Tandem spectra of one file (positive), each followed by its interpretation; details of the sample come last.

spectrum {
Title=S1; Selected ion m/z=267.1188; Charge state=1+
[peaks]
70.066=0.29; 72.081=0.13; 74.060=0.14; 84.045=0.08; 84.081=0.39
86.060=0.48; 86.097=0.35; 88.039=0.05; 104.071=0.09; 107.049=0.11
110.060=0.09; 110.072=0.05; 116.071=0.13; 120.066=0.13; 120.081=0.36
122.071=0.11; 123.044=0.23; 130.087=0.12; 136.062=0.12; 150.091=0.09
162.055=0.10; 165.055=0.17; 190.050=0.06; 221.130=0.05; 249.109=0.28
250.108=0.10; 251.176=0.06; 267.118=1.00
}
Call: Precursor loses H2O to 249.109. Ranked ion formulas (unconfirmed): C9H19N2O7+ 0.68. Top candidate: [M+H]+ of C9H18N2O7. Under C9H19N2O7+: fragment formulas: 249.109 C9H17N2O6+, 130.087 C6H12NO2+, 123.044 C7H7O2+, 120.081 C8H10N+, 120.066 C4H10NO3+, 116.071 C5H10NO2+, 110.060 C6H8NO+, 107.049 C7H7O+, 104.071 C4H10NO2+, 88.039 C3H6NO2+, 86.097 C5H12N+, 86.060 C4H8NO+, 84.081 C5H10N+, 84.045 C4H6NO+, 74.060 C3H8NO+, 72.081 C4H10N+, 70.066 C4H8N+. Elutes at 85 s.

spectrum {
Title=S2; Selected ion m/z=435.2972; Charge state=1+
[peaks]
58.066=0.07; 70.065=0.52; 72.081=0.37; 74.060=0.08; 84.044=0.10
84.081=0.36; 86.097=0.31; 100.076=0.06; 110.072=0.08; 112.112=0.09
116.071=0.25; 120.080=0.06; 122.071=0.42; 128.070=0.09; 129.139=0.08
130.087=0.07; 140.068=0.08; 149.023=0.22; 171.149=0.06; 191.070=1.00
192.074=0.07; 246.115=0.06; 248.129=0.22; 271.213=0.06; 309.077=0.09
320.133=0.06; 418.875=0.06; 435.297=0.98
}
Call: By mass alone: 130.087 C6H12NO2+, 129.139 C7H17N2+, 120.080 C8H10N+, 116.071 C5H10NO2+, 112.112 C7H14N+, 86.097 C5H12N+, 84.081 C5H10N+, 84.044 C4H6NO+, 74.060 C3H8NO+, 72.081 C4H10N+, 70.065 C4H8N+, 58.066 C3H8N+. Often a marker: 86.097 (leucine or isoleucine immonium), 84.081 (lysine or pipecolate immonium), 70.065 (proline immonium); isomers are possible. Ranked ion formulas (unconfirmed): C23H39N4O4+ 0.10. Elutes at 82 s.

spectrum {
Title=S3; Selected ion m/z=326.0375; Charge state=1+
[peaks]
70.065=0.07 C4H8N+; 72.081=0.02; 84.081=0.05; 86.096=0.05; 95.060=0.02
110.071=0.04 C5H8N3+; 116.070=0.02; 156.076=0.02; 232.029=0.15 C9H6N5OS+ (loss of C2H6O2S); 233.037=0.51
234.042=0.10; 246.044=0.21 C10H8N5OS+ (loss of CH4O2S); 247.047=0.02; 247.119=0.05; 260.023=0.19 C10H6N5O2S+ (loss of CH6OS)
261.031=0.43 C10H7N5O2S+•; 262.035=0.07; 264.000=0.03; 265.008=0.05; 266.015=0.02
279.024=0.09 C10H9N5OS2+•; 279.995=0.09 C9H6N5O2S2+ (loss of C2H6O); 280.031=0.06 C10H10N5OS2+ (loss of CH2O2); 295.019=0.11 C10H9N5O2S2+•; 296.025=0.03
308.026=0.71 C11H10N5O2S2+ (loss of H2O); 309.029=0.12; 326.037=1.00 C11H12N5O3S2+ precursor
}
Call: [M+H]+ of C11H11N5O3S2, probably Urothion, CSc1c(C(O)CO)sc2nc3nc(N)[nH]c(=O)c3nc12. Estimated probability 0.77. Elutes at 83 s.
Candidates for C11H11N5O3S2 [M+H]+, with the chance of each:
  Urothion, CSc1c(C(O)CO)sc2nc3nc(N)[nH]c(=O)c3nc12 (0.77)
  other (0.23)

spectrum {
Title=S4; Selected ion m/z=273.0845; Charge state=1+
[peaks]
56.050=0.02 C3H6N+; 60.045=0.02 C2H6NO+; 69.070=0.02 C5H9+; 70.065=0.14 C4H8N+; 72.081=0.11 C4H10N+
84.045=0.03 C4H6NO+; 84.081=0.18 C5H10N+; 84.960=0.02; 85.040=0.02 C3H5N2O+; 85.065=0.02 C5H9O+
86.096=0.13; 98.060=0.02 C5H8NO+; 100.076=0.12 C5H10NO+; 114.091=0.02 C6H12NO+; 116.070=0.04 C5H10NO2+
120.081=0.02 C8H10N+; 121.065=0.02 C8H9O+; 124.112=0.02; 129.102=0.05; 130.086=0.03 C6H12NO2+
142.123=0.32; 143.126=0.05; 156.139=0.02; 157.050=0.02 C7H9O4+; 213.124=0.03
232.928=0.04; 256.191=0.02; 273.085=1.00 C12H14N2NaO4+ precursor
}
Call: Ion formula C12H14N2NaO4+; adduct and structure open. This ion alone may not settle the call. Estimated probability 0.92. Elutes at 83 s.

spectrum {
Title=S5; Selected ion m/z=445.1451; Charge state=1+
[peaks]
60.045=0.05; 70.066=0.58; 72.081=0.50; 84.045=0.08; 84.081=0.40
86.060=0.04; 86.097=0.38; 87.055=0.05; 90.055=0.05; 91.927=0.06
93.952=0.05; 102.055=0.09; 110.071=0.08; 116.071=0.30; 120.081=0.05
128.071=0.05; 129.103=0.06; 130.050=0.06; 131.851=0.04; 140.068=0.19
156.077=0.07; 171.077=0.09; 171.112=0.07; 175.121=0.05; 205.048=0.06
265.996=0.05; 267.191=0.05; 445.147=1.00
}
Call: By mass alone: 130.050 C5H8NO3+, 120.081 C8H10N+, 116.071 C5H10NO2+, 102.055 C4H8NO2+, 90.055 C3H8NO2+, 87.055 C3H7N2O+, 86.097 C5H12N+, 86.060 C4H8NO+, 84.081 C5H10N+, 84.045 C4H6NO+, 72.081 C4H10N+, 70.066 C4H8N+, 60.045 C2H6NO+. Often a marker: 86.097 (leucine or isoleucine immonium), 84.081 (lysine or pipecolate immonium), 70.066 (proline immonium); isomers are possible. Elutes at 82 s.

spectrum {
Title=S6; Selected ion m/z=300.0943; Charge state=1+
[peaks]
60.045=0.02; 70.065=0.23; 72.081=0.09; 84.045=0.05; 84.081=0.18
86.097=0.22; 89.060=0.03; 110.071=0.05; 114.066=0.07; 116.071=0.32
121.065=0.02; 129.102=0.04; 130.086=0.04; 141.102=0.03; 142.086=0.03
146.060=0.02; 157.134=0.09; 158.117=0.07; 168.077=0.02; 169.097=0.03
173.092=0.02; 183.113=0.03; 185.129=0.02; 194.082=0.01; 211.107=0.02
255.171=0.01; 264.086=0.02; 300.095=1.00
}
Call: By mass alone: 116.071 C5H10NO2+, 89.060 C4H9O2+, 86.097 C5H12N+, 84.081 C5H10N+, 84.045 C4H6NO+, 72.081 C4H10N+, 70.065 C4H8N+. Often a marker: 86.097 (leucine or isoleucine immonium), 84.081 (lysine or pipecolate immonium), 84.045 (glutamate or glutamine fragment); isomers are possible. Elutes at 87 s.

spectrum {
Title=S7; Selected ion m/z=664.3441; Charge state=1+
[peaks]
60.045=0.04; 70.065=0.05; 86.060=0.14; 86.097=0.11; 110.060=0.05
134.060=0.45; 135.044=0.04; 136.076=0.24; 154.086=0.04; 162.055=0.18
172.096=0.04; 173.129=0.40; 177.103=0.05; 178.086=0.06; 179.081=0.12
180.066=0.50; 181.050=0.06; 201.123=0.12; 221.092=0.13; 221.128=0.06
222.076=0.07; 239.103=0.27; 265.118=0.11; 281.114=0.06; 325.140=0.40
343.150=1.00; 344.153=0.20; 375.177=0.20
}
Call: By mass alone: 86.097 C5H12N+, 86.060 C4H8NO+. Elutes at 86 s.

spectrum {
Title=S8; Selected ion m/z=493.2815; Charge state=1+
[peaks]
70.066=0.07 C4H8N+; 72.081=0.05 C4H10N+; 84.081=0.15 C5H10N+; 98.097=0.12 C6H12N+; 100.076=0.06 C5H10NO+
110.071=0.03 C5H8N3+; 112.112=0.25 C7H14N+; 116.071=0.03 C5H10NO2+; 129.139=0.20 C7H17N2+; 130.086=0.04 C6H12NO2+
147.113=0.03 C6H15N2O2+; 155.118=0.21 C8H15N2O+; 198.159=0.10 C10H20N3O+; 212.176=0.13 C11H22N3O+; 229.203=0.05 C11H25N4O+
238.155=0.03 C12H20N3O2+; 240.171=0.10 C12H22N3O2+; 247.075=0.02 C17H11O2+; 251.070=0.08 C16H11O3+; 251.106=0.04 C17H15O2+
265.086=0.08 C17H13O3+; 322.144=0.03 C20H20NO3+; 348.123=0.04 C21H18NO4+; 348.160=0.04 C22H22NO3+; 464.255=0.11 C27H34N3O4+ (loss of CH3N)
465.258=0.03; 476.254=0.07 C28H34N3O4+ (loss of NH3); 493.281=1.00 C28H37N4O4+ precursor
}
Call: Tentatively O=C1C2c3cc(ccc3OC2c2ccc(O)cc2)C2CC(O)=NCCCN1CCCCNCCCN2 or a related isomer (C28H36N4O4, [M+H]+). Estimated probability 0.52. Elutes at 88 s.
Candidates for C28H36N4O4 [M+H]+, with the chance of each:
  O=C1C2c3cc(ccc3OC2c2ccc(O)cc2)C2CC(O)=NCCCN1CCCCNCCCN2 (0.36)
  O=C1CC2NCCCNCCCCN(CCCN1)C(=O)C1c3c(cccc32)OC1c1ccc(O)cc1 (0.12)
  O=C1CC2NCCCNCCCCN(CCCN1)C(=O)C=Cc1ccc(O)c(c1)Oc1ccc2cc1 (0.09)
  O=C1CC2NCCCCNCCCN(CCCN1)C(=O)C1c3cc2ccc3OC1c1ccc(O)cc1 (0.06)
  other (0.37)

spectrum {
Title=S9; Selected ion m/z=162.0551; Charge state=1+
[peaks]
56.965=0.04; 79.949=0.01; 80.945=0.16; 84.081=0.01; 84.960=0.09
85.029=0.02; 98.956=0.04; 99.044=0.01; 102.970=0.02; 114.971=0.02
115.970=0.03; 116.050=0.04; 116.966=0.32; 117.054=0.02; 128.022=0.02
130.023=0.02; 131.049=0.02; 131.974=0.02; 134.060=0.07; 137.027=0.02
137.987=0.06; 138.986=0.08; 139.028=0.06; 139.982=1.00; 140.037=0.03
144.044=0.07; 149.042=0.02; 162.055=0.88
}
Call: Ion formula probably C9H8NO2+. May be an in-source fragment. Much of the strong signal is not assigned to this ion. Elutes at 89 s.

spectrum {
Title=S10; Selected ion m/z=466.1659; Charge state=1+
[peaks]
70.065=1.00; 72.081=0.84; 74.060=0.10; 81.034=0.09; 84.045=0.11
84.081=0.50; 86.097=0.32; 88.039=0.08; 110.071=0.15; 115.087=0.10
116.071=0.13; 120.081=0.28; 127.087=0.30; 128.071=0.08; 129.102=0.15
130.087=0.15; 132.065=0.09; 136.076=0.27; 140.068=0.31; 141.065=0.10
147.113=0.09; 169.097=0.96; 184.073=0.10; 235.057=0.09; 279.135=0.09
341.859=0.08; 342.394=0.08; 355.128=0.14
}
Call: By mass alone: 141.065 C6H9N2O2+, 132.065 C5H10NO3+, 128.071 C6H10NO2+, 120.081 C8H10N+, 116.071 C5H10NO2+, 115.087 C5H11N2O+, 88.039 C3H6NO2+, 86.097 C5H12N+, 84.081 C5H10N+, 84.045 C4H6NO+, 74.060 C3H8NO+, 72.081 C4H10N+, 70.065 C4H8N+. Often a marker: 120.081 (phenylalanine immonium), 84.081 (lysine or pipecolate immonium), 70.065 (proline immonium); isomers are possible. Ranked ion formulas (unconfirmed): C17H28N3O12+ 0.39. Elutes at 84 s.

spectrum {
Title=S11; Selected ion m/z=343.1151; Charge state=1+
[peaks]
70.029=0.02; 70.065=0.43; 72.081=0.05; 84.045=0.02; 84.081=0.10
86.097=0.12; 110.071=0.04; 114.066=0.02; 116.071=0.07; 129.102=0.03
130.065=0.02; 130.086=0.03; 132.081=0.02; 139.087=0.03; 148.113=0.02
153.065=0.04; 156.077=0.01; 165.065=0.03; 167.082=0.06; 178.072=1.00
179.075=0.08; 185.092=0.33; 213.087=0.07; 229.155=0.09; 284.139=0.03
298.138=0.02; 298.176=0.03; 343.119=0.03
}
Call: By mass alone: 116.071 C5H10NO2+, 86.097 C5H12N+, 84.081 C5H10N+, 72.081 C4H10N+, 70.065 C4H8N+. Often a marker: 70.065 (proline immonium); isomers are possible. Elutes at 85 s.

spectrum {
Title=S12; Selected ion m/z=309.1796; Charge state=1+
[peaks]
55.055=0.19 C4H7+; 60.045=0.04 C2H6NO+; 70.065=0.43 C4H8N+; 72.081=0.22 C4H10N+; 83.049=0.09 C5H7O+
84.044=0.08 C4H6NO+; 84.081=0.49 C5H10N+; 86.060=0.04 C4H8NO+; 86.097=0.40 C5H12N+; 101.060=0.30 C5H9O2+
110.072=0.16; 116.071=0.20 C5H10NO2+; 120.081=0.15 C8H10N+; 128.071=0.05 C6H10NO2+; 129.102=0.10 C6H13N2O+
130.086=0.11 C6H12NO2+; 136.076=0.09 C8H10NO+; 144.102=0.04 C7H14NO2+; 163.123=0.17 C10H15N2+; 188.074=0.05
191.118=0.19 C11H15N2O+; 209.129=0.12 C11H17N2O2+; 246.089=0.05; 250.107=0.05 C13H16NO4+ (loss of C3H9N); 262.074=0.05
264.017=0.17; 282.029=0.37; 309.181=1.00 C16H25N2O4+ precursor
}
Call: Ion formula probably C16H25N2O4+. Estimated probability 0.53. Elutes at 89 s.

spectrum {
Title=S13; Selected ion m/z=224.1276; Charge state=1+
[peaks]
58.066=0.16 C3H8N+; 60.081=0.08 C3H10N+; 70.065=0.08 C4H8N+; 79.054=0.08 C6H7+; 84.081=0.15 C5H10N+
86.096=0.08 C5H12N+; 91.054=0.09 C7H7+; 93.070=0.32 C7H9+; 95.086=0.11 C7H11+; 101.060=0.12 C5H9O2+
107.086=0.11 C8H11+; 119.086=0.10 C9H11+; 121.065=0.23 C8H9O+; 123.044=0.10 C7H7O2+; 124.076=0.12 C7H10NO+
129.055=0.09 C6H9O3+ (loss of C6H9N); 141.066=0.13; 147.081=0.10 C10H11O+ (loss of C2H7NO2); 151.076=0.12 C9H11O2+ (loss of C3H7NO); 155.974=0.11
161.060=0.46 C10H9O2+ (loss of C2H9NO); 161.133=0.09; 163.075=0.10 C10H11O2+ (loss of C2H7NO); 165.055=0.38 C9H9O3+ (loss of C3H9N); 179.070=0.67 C10H11O3+ (loss of C2H7N)
183.077=0.30; 207.063=0.09; 224.129=1.00 C12H18NO3+ precursor
}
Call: Ion formula probably C12H18NO3+. Estimated probability 0.54. Elutes at 85 s.

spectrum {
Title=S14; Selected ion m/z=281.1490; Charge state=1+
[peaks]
69.034=0.01; 70.065=0.06 C4H8N+; 72.081=0.05 C4H10N+; 84.044=0.02 C4H6NO+; 84.081=0.08 C5H10N+
86.097=0.06 C5H12N+; 96.044=0.01; 101.060=0.01; 107.049=0.01; 109.076=0.03 C6H9N2+
110.071=0.03; 116.071=0.02 C5H10NO2+; 120.080=0.03 C8H10N+; 126.103=0.02; 129.102=0.02 C6H13N2O+
136.076=0.02 C8H10NO+; 147.092=0.30 C9H11N2+; 148.096=0.03; 222.076=0.02 C11H12NO4+ (loss of C3H9N); 240.018=0.02
246.074=0.01; 258.028=0.02; 262.070=0.02; 263.139=0.02 C14H19N2O3+ (loss of H2O); 264.088=0.01
264.124=0.01; 264.171=0.06; 281.149=1.00 C14H21N2O4+ precursor
}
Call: C14H21N2O4+; most likely C14H20N2O4 as [M+H]+. No structure assigned. Estimated probability 0.76. Elutes at 83 s.

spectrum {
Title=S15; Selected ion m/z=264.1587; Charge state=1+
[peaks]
56.050=0.04 C3H6N+; 58.066=0.07 C3H8N+; 60.045=0.04 C2H6NO+; 70.065=0.18 C4H8N+; 72.081=0.07 C4H10N+
74.060=0.03 C3H8NO+; 84.081=0.12 C5H10N+; 86.060=0.08 C4H8NO+; 86.097=0.10 C5H12N+; 104.053=0.04
110.071=0.04; 113.107=0.06; 116.071=0.03 C5H10NO2+; 120.081=0.20 C8H10N+; 122.071=0.32
128.071=0.06 C6H10NO2+; 129.102=0.03; 132.081=0.03 C9H10N+; 134.097=0.03 C9H12N+; 144.048=0.07
164.071=0.08 C9H10NO2+; 165.102=0.03; 176.071=0.05 C10H10NO2+ (loss of C5H12O); 188.071=0.04; 219.113=0.09
220.134=0.03 C13H18NO2+ (loss of C2H4O); 247.144=0.03; 264.159=1.00 C15H22NO3+ precursor
}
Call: Ion formula probably C15H22NO3+. Estimated probability 0.50. Elutes at 86 s.

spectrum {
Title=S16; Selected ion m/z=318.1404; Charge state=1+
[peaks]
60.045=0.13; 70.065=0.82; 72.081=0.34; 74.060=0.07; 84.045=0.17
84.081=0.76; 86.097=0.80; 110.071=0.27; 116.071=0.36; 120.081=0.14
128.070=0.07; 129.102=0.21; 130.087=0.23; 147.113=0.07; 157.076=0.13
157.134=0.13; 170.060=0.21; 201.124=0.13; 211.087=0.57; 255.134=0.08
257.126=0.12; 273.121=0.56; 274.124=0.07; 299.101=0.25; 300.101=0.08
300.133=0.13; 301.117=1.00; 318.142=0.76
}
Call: Ranked ion formulas (unconfirmed): C14H21N3NaO4+ 0.52. Top candidate: [M+Na]+ of C14H21N3O4. Under C14H21N3NaO4+: main product ions: 301.117 C14H18N2NaO4+, 300.133 C14H19N3NaO3+, 273.121 C13H18N2NaO3+, 257.126 C13H18N2NaO2+, 255.134 C12H19N2O4+, 211.087 C13H11N2O+, 170.060 C11H8NO+, 157.134 C8H17N2O+, 157.076 C10H9N2+, 147.113 C6H15N2O2+, 130.087 C6H12NO2+, 129.102 C6H13N2O+, 128.070 C6H10NO2+, 120.081 C8H10N+, 116.071 C5H10NO2+, 110.071 C5H8N3+, 86.097 C5H12N+, 84.081 C5H10N+, 84.045 C4H6NO+, 74.060 C3H8NO+, 72.081 C4H10N+, 70.065 C4H8N+, 60.045 C2H6NO+. Elutes at 87 s.

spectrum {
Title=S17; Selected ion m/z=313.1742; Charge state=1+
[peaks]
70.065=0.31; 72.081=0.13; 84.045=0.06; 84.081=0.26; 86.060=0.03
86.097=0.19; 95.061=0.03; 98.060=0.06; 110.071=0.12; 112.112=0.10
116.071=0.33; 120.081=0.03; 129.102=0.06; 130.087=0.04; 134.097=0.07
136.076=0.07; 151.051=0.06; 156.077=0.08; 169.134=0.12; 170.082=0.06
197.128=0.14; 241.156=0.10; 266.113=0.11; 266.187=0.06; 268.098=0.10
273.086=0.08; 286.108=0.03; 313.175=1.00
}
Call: By mass alone: 136.076 C8H10NO+, 134.097 C9H12N+, 120.081 C8H10N+, 116.071 C5H10NO2+, 112.112 C7H14N+, 95.061 C5H7N2+, 86.097 C5H12N+, 86.060 C4H8NO+, 84.081 C5H10N+, 84.045 C4H6NO+, 72.081 C4H10N+, 70.065 C4H8N+. Often a marker: 136.076 (tyrosine immonium), 86.097 (leucine or isoleucine immonium), 84.081 (lysine or pipecolate immonium); isomers are possible. Ranked ion formulas (unconfirmed): C15H25N2O5+ 0.42. Elutes at 87 s.

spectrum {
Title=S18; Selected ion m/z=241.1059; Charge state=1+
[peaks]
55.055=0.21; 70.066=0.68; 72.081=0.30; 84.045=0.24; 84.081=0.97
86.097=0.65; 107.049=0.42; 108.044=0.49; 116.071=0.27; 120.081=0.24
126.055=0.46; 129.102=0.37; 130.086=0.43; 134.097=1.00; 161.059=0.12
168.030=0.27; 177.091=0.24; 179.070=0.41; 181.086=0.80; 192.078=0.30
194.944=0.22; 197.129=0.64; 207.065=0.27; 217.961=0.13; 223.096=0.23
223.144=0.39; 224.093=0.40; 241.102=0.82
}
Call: Precursor loses H2O to 223.096, C2H4O2 to 181.086, CH2O2 + H2O to 177.091. By mass alone: 134.097 C9H12N+, 120.081 C8H10N+, 116.071 C5H10NO2+, 86.097 C5H12N+, 84.081 C5H10N+, 84.045 C4H6NO+, 72.081 C4H10N+, 70.066 C4H8N+, 55.055 C4H7+. Often a marker: 120.081 (phenylalanine immonium), 86.097 (leucine or isoleucine immonium), 84.081 (lysine or pipecolate immonium); isomers are possible. Elutes at 84 s.

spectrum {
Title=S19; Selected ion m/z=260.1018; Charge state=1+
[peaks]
56.050=0.04 C3H6N+; 57.070=0.06 C4H9+; 70.066=0.20 C4H8N+; 72.081=0.08; 74.024=0.06 C2H4NO2+
84.045=0.05 C4H6NO+; 84.081=0.23 C5H10N+; 85.029=0.07 C4H5O2+; 86.097=0.26; 116.071=0.05 C5H10NO2+
120.045=0.12 C7H6NO+; 120.081=0.09 C8H10N+; 121.065=0.05 C8H9O+; 128.107=0.17; 129.102=0.07
130.086=0.07; 136.076=0.11 C8H10NO+; 141.066=0.29 C6H9N2O2+; 142.065=0.04 C10H8N+; 145.076=0.28 C9H9N2+
170.060=0.58 C11H8NO+ (loss of C2H6N2O2); 182.063=0.08; 183.066=0.05; 188.071=1.00 C11H10NO2+ (loss of C2H4N2O); 224.074=0.03
232.108=0.11 C12H14N3O2+ (loss of CO); 242.085=0.15; 260.103=0.19 C13H14N3O3+ precursor
}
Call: Ion formula probably C13H14N3O3+. A better scan would help confirm this. Estimated probability 0.90. Elutes at 88 s.

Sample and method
Organism or sample type: Mus musculus
Acquired on: Q Exactive
Preparation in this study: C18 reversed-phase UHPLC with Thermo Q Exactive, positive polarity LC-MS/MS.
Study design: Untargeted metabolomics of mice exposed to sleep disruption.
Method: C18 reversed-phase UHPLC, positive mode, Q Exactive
Treatment: sleep disruption (group not specified)
Strain: C57BL/6N
Dataset: ONR MouseStudy
Repository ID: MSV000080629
